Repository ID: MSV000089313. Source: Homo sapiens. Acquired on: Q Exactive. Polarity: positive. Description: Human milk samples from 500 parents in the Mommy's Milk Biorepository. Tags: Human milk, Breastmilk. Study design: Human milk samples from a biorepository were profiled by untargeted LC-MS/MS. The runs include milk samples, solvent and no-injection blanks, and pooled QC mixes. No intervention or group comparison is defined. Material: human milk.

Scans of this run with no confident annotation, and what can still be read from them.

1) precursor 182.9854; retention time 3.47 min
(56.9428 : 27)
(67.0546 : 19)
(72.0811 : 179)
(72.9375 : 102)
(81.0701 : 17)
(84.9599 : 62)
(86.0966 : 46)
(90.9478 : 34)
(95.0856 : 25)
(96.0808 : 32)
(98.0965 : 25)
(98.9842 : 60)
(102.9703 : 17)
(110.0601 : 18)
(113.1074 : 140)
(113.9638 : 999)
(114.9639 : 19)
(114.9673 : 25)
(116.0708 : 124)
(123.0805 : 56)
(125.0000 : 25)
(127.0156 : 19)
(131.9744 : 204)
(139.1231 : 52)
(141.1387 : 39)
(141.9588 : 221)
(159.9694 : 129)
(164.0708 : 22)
Reads as inorganic or metal-containing ion. Confidence 0.80.

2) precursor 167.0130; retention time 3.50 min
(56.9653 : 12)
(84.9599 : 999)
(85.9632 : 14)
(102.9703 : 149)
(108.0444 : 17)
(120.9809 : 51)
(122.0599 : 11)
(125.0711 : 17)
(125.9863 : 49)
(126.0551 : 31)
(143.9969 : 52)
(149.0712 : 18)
Reads as inorganic or metal-containing ion. Confidence 0.80.

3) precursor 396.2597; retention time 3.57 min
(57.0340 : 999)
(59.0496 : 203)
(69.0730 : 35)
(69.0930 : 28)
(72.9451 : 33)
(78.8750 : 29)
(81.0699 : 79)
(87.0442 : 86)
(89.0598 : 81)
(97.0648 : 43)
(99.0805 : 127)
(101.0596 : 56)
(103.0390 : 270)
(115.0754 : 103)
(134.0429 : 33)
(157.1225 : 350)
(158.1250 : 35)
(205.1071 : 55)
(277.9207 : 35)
C18H38NO8+; most likely C18H34O8 as [M+NH4]+. No structure assigned. A better scan would help confirm this. Confidence 0.84.
Fragment ions: 57.0340: C3H5O+ | 59.0496: C3H7O+ | 81.0699: C6H9+ | 87.0442: C4H7O2+ | 89.0598: C4H9O2+ | 97.0648: C6H9O+ | 99.0805: C6H11O+ | 101.0596: C5H9O2+ | 103.0390: C4H7O3+ | 115.0754: C6H11O2+ | 157.1225: C9H17O2+ | 205.1071: C9H17O5+
